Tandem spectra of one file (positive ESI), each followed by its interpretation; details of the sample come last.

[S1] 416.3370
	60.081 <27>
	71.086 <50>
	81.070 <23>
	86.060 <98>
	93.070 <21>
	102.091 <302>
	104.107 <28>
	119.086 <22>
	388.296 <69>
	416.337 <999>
Tentative composition C23H46NO5+. RT = 242 s.
Annotated peaks: m/z 60.081 C3H10N+; m/z 71.086 C5H11+; m/z 81.070 C6H9+; m/z 86.060 C4H8NO+; m/z 93.070 C7H9+; m/z 102.091 C5H12NO+; m/z 104.107 C5H14NO+; m/z 119.086 C9H11+; m/z 416.337 C23H46NO5+ precursor

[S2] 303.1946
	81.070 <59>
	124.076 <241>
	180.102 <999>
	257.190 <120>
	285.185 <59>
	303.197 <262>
The ion is C19H27O3+. A better scan would help confirm this. Some main peaks are unassigned, so the spectrum may be mixed. RT = 236 s

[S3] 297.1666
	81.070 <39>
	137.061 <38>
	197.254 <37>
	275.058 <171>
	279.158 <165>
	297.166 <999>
Tentative composition C14H26NaO5+. A better scan would help confirm this. RT = 223 s

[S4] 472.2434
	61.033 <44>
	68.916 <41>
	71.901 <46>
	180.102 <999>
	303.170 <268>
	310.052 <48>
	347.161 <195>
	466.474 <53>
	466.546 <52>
Tentative composition C25H34N3O6+. Another ion of the same compound would help confirm this. RT = 227 s.
Annotated peaks: m/z 180.102 C10H14NO2+; m/z 303.170 C17H23N2O3+; m/z 347.161 C18H23N2O5+

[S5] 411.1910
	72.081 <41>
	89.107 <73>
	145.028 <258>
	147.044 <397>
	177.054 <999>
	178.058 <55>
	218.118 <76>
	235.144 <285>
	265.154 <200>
[M+H]+ of C23H26N2O5, probably COc1cc(C=CC(=O)NCCCCNC(=O)C=Cc2ccc(O)cc2)ccc1O. RT = 217 s.
Candidates for C23H26N2O5 [M+H]+, with the chance of each: 0.73 COc1cc(C=CC(=O)NCCCCNC(=O)C=Cc2ccc(O)cc2)ccc1O; 0.04 Coumaroyl feruloylputrescine, COc1cc(C=CC(=O)N(CCCCN)C(=O)C=Cc2ccc(O)cc2)ccc1O; 0.23 none of these
Annotated peaks: m/z 72.081 C4H10N+; m/z 89.107 C4H13N2+; m/z 145.028 C9H5O2+; m/z 147.044 C9H7O2+ coumaroyl acylium; m/z 177.054 C10H9O3+ feruloyl acylium; m/z 218.118 C13H16NO2+; m/z 235.144 C13H19N2O2+; m/z 265.154 C14H21N2O3+

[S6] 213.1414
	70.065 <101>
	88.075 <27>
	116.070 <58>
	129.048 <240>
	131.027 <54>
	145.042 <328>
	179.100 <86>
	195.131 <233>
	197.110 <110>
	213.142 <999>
Mass differences fit H2O to 195.131. Small ions: 70.065 C4H8N+. Possible markers: 70.065 (proline immonium). No confident formula. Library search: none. RT = 218 s

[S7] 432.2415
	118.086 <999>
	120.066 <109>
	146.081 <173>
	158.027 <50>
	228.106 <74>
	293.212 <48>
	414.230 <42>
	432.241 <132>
Tentative formulas, best first: C21H38NO6S+ (score 0.57, explains 83%). If right, neutral C21H37NO6S, [M+H]+. Under C21H38NO6S+: fragments: 414.230 C21H36NO5S+, 293.212 C18H29O3+, 228.106 C11H18NO2S+, 158.027 C6H8NO2S+, 146.081 C6H12NO3+, 120.066 C4H10NO3+, 118.086 C5H12NO2+. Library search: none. RT = 240 s

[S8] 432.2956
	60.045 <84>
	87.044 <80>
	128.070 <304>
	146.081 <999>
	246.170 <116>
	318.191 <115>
Tentative composition C22H42NO7+. A better scan would help confirm this. RT = 237 s.
Annotated peaks: m/z 60.045 C2H6NO+; m/z 87.044 C4H7O2+; m/z 128.070 C6H10NO2+; m/z 146.081 C6H12NO3+; m/z 246.170 C12H24NO4+; m/z 318.191 C15H28NO6+

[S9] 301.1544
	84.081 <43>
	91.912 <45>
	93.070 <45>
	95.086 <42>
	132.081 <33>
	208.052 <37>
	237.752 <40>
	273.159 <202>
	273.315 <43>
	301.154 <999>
Tentative composition C17H21N2O3+. RT = 224 s.
Candidates for C17H20N2O3 [M+H]+, with the chance of each: 0.14 CCC1(c2ccc(NC(=O)C3CC3)cc2)CCC(=O)NC1=O; 0.06 CC1Oc2ccc(NC(=O)C3CC4CCC3C4)cc2NC1=O; 0.80 none of these
Annotated peaks: m/z 84.081 C5H10N+; m/z 93.070 C7H9+; m/z 95.086 C7H11+; m/z 132.081 C9H10N+; m/z 208.052 C14H8O2+•; m/z 273.159 C16H21N2O2+ (loss of CO); m/z 301.154 C17H21N2O3+ precursor

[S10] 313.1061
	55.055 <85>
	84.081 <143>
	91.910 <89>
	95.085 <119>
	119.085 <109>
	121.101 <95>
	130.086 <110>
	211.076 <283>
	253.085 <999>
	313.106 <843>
Mass differences fit C2H4O2 to 253.085. Small ions: 130.086 C6H12NO2+, 121.101 C9H13+, 119.085 C9H11+, 95.085 C7H11+, 84.081 C5H10N+, 55.055 C4H7+. No confident formula. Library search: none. RT = 235 s

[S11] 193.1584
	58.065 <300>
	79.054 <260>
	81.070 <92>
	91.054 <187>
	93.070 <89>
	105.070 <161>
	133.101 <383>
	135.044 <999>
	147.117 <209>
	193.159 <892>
The ion is C13H21O+. RT = 227 s

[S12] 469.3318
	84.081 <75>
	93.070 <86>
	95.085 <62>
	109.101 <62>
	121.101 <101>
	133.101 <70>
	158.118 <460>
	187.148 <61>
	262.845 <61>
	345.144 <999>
Tentative composition C30H45O4+. A better scan would help confirm this. Some main peaks are unassigned, so the spectrum may be mixed. RT = 243 s

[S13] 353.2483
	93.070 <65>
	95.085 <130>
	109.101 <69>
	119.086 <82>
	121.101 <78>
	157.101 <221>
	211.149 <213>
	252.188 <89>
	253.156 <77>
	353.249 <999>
Tentative composition C24H33O2+. A better scan would help confirm this. RT = 220 s.
Annotated peaks: m/z 93.070 C7H9+; m/z 95.085 C7H11+; m/z 109.101 C8H13+; m/z 119.086 C9H11+; m/z 121.101 C9H13+; m/z 157.101 C12H13+; m/z 211.149 C16H19+; m/z 353.249 C24H33O2+ precursor

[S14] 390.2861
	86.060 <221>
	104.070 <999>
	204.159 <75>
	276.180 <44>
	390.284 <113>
Small ions: 104.070 C4H10NO2+, 86.060 C4H8NO+. No confident formula. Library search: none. RT = 219 s

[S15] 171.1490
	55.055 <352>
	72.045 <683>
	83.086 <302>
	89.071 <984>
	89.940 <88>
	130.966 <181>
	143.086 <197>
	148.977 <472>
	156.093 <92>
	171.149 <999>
Likely formula C9H18N2O ([M+H]+, ion C9H19N2O+). RT = 241 s.
Candidates for C9H18N2O [M+H]+, with the chance of each: 0.20 3-Cyclohexyl-1,1-dimethylurea, CN(C)C(=O)NC1CCCCC1; 0.80 none of these
Annotated peaks: m/z 55.055 C4H7+; m/z 72.045 C3H6NO+ (loss of C6H13N); m/z 83.086 C6H11+ (loss of C3H8N2O); m/z 89.071 C3H9N2O+ (loss of C6H10); m/z 171.149 C9H19N2O+ precursor

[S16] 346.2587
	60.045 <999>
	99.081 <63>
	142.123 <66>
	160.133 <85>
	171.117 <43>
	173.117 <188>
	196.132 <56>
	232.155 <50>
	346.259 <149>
Tentative composition C18H36NO5+. A better scan would help confirm this. RT = 226 s.
Annotated peaks: m/z 60.045 C2H6NO+; m/z 99.081 C6H11O+; m/z 142.123 C8H16NO+; m/z 160.133 C8H18NO2+; m/z 171.117 C13H15+; m/z 173.117 C9H17O3+; m/z 232.155 C11H22NO4+; m/z 346.259 C18H36NO5+ precursor

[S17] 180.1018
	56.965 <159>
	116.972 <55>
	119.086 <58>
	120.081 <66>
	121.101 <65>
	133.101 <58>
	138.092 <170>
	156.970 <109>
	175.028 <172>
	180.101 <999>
The ion is C10H14NO2+. RT = 224 s

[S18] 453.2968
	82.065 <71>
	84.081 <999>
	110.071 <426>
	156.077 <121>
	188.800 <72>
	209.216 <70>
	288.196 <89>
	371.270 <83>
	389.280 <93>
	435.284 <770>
Small ions: 156.077 C6H10N3O2+, 110.071 C5H8N3+, 84.081 C5H10N+, 82.065 C5H8N+. Possible markers: 110.071 (histidine immonium), 84.081 (lysine or pipecolate immonium). No confident formula. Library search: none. RT = 226 s

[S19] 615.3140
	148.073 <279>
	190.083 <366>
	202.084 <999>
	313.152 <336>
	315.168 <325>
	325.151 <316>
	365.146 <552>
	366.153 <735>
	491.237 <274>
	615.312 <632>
[M+Na]+ of C33H44N4O6; best candidate, uncertain: Urobilinogen, CCC1=C(C)C(Cc2[nH]c(Cc3[nH]c(CC4NC(=O)C(C)=C4CC)c(C)c3CCC(=O)O)c(CCC(=O)O)c2C)NC1=O. Class: Tetrapyrroles and derivatives. RT = 232 s.
Candidates for C33H44N4O6 [M+Na]+, with the chance of each: 0.62 Urobilinogen, CCC1=C(C)C(Cc2[nH]c(Cc3[nH]c(CC4NC(=O)C(C)=C4CC)c(C)c3CCC(=O)O)c(CCC(=O)O)c2C)NC1=O; 0.04 CCC1=C(C)C(Cc2[nH]c(Cc3[nH]c(CC4NC(=O)C(CC)=C4C)c(C)c3CCC(=O)O)c(CCC(=O)O)c2C)NC1=O; 0.34 none of these
Annotated peaks: m/z 148.073 C7H11NNaO+; m/z 190.083 C9H13NNaO2+; m/z 202.084 C10H13NNaO2+; m/z 313.152 C16H22N2NaO3+; m/z 315.168 C16H24N2NaO3+; m/z 491.237 C26H34N3NaO5+•; m/z 615.312 C33H44N4NaO6+ precursor

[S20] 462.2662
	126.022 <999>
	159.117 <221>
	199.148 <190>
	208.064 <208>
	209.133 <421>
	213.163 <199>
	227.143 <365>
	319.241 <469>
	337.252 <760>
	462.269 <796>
Tentative composition C26H40NO4S+. RT = 249 s.
Annotated peaks: m/z 126.022 C2H8NO3S+; m/z 159.117 C12H15+; m/z 199.148 C15H19+; m/z 208.064 C7H14NO4S+; m/z 209.133 C16H17+; m/z 213.163 C16H21+; m/z 227.143 C16H19O+; m/z 319.241 C24H31+; m/z 337.252 C24H33O+; m/z 462.269 C26H40NO4S+ precursor

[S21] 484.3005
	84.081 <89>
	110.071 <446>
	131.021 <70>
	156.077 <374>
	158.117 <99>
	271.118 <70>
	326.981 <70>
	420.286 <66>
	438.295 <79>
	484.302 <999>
Likely formula C24H41N3O7 ([M+H]+, ion C24H42N3O7+). Class: Carboxylic acids and derivatives. RT = 222 s.
Candidates for C24H41N3O7 [M+H]+, with the chance of each: 0.11 CC(CCCCCCCCCC(=O)NC(Cc1cnc[nH]1)C(=O)O)OC1OC(C)C(O)CC1O (in silico); 0.89 none of these
Annotated peaks: m/z 84.081 C5H10N+; m/z 110.071 C5H8N3+; m/z 156.077 C6H10N3O2+; m/z 158.117 C8H16NO2+; m/z 271.118 C13H19O6+; m/z 420.286 C23H38N3O4+ (loss of CH2O2 + H2O); m/z 438.295 C23H40N3O5+ (loss of CH2O2); m/z 484.302 C24H42N3O7+ precursor

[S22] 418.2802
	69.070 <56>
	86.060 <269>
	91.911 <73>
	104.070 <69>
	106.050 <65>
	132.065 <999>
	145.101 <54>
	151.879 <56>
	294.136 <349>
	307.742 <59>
Small ions: 145.101 C11H13+, 132.065 C5H10NO3+, 106.050 C3H8NO3+, 104.070 C4H10NO2+, 86.060 C4H8NO+, 69.070 C5H9+. No confident formula. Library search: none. RT = 237 s

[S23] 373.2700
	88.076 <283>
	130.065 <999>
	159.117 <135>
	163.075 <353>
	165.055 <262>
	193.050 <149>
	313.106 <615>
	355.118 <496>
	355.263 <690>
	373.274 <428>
Small ions: 159.117 C12H15+, 130.065 C9H8N+, 88.076 C4H10NO+. Possible markers: 130.065 (indole methylene). No confident formula. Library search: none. RT = 228 s

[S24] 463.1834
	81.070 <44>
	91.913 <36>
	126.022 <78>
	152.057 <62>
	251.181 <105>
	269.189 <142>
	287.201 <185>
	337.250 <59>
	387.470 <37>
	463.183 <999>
The ion is C24H28N2NaO6+. Another ion of the same compound would help confirm this. RT = 243 s

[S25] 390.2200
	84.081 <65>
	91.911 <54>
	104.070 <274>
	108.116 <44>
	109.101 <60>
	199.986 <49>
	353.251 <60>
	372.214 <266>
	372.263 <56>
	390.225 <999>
Small ions: 109.101 C8H13+, 104.070 C4H10NO2+, 84.081 C5H10N+. Possible markers: 84.081 (lysine or pipecolate immonium). No confident formula. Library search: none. RT = 245 s

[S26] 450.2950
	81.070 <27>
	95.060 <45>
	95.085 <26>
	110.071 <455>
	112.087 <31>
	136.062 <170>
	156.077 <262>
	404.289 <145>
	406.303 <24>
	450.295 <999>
Likely formula C24H39N3O5 ([M+H]+, ion C24H40N3O5+). Class: Carboxylic acids and derivatives. RT = 233 s.
Annotated peaks: m/z 81.070 C6H9+; m/z 95.060 C5H7N2+; m/z 95.085 C7H11+; m/z 110.071 C5H8N3+; m/z 112.087 C5H10N3+; m/z 156.077 C6H10N3O2+; m/z 450.295 C24H40N3O5+ precursor

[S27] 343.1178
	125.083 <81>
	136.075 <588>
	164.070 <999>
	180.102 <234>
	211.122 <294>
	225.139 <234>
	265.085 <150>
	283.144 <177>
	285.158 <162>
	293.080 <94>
Small ions: 136.075 C8H10NO+. Possible markers: 136.075 (tyrosine immonium). Tentative formulas, best first: C17H21ClN2NaO2+ (score 0.19, explains 72%); C20H15N4O2+ (score 0.09, explains 59%). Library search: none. RT = 232 s

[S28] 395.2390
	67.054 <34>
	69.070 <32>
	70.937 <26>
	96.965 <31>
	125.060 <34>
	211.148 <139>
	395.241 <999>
Likely formula C20H36O6 ([M+Na]+, ion C20H36NaO6+). A better scan would help confirm this. RT = 250 s.
Annotated peaks: m/z 67.054 C5H7+; m/z 69.070 C5H9+; m/z 125.060 C7H9O2+; m/z 211.148 C16H19+; m/z 395.241 C20H36NaO6+ precursor

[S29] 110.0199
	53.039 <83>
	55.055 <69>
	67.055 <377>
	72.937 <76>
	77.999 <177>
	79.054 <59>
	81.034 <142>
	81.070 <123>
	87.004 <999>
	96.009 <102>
No confident formula. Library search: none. RT = 241 s

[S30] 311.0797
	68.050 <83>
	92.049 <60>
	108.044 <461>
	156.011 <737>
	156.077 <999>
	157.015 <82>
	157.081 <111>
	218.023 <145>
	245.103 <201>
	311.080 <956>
[M+H]+ of C12H14N4O4S, probably Sulfadimethoxine, COc1cc(NS(=O)(=O)c2ccc(N)cc2)nc(OC)n1. RT = 219 s.
Candidates for C12H14N4O4S [M+H]+, with the chance of each: 0.79 Sulfadimethoxine, COc1cc(NS(=O)(=O)c2ccc(N)cc2)nc(OC)n1; 0.09 sulphamoprine, COc1cc(OC)nc(NS(=O)(=O)c2ccc(N)cc2)n1; 0.05 Sulfadoxine, COc1ncnc(NS(=O)(=O)c2ccc(N)cc2)c1OC; 0.07 none of these
Annotated peaks: m/z 68.050 C4H6N+; m/z 92.049 C6H6N+; m/z 108.044 C6H6NO+; m/z 156.011 C6H6NO2S+; m/z 156.077 C6H10N3O2+; m/z 218.023 C6H8N3O4S+ (loss of C6H7N); m/z 245.103 C12H13N4O2+ (loss of H2O2S); m/z 311.080 C12H15N4O4S+ precursor

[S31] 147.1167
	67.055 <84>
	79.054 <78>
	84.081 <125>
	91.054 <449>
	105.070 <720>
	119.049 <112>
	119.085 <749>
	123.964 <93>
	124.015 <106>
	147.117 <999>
Mass differences fit C2H4 to 119.085, C3H6 to 105.070, C4H8 to 91.054, C5H8 to 79.054. Small ions: 119.085 C9H11+, 105.070 C8H9+, 91.054 C7H7+, 79.054 C6H7+, 67.055 C5H7+. Possible markers: 91.054 (benzyl or tropylium). No confident formula. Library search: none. RT = 244 s

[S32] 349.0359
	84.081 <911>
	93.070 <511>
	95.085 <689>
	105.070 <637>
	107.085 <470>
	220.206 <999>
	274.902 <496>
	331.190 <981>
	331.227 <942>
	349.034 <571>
The ion is C12H14KN4O4S+. Another ion of the same compound would help confirm this. RT = 220 s

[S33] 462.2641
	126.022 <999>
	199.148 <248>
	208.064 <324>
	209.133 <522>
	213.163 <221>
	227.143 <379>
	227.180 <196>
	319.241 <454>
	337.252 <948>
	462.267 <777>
Tentative composition C26H40NO4S+. RT = 218 s.
Annotated peaks: m/z 126.022 C2H8NO3S+; m/z 199.148 C15H19+; m/z 208.064 C7H14NO4S+; m/z 209.133 C16H17+; m/z 213.163 C16H21+; m/z 227.143 C16H19O+; m/z 227.180 C17H23+; m/z 319.241 C24H31+; m/z 337.252 C24H33O+; m/z 462.267 C26H40NO4S+ precursor

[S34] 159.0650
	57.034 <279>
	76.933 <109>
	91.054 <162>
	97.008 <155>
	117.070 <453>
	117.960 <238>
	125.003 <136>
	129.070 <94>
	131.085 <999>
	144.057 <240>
Tentative composition C7H11O4+. A better scan would help confirm this. RT = 222 s

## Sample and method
Organism: Mus musculus
MS platform: Q Exactive
Preparation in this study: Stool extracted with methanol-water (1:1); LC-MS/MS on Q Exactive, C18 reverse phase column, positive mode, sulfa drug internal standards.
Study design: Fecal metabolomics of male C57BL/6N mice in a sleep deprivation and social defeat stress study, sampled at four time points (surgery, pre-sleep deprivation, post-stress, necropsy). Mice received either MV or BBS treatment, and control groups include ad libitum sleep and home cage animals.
Run details: strain: C57BL/6N; treatment: MV; material: stool; method: C18 reverse phase, positive mode, Q Exactive; sleep: ad libitum; extract: methanol-water (1:1); latitude and longitude as deposited: 42.06 N, 87.67 W; time: pre sleep deprivation
Project: ONR Primary - Stool
Tags: sleep, GNPS, ONR, Stool, Metabolomics
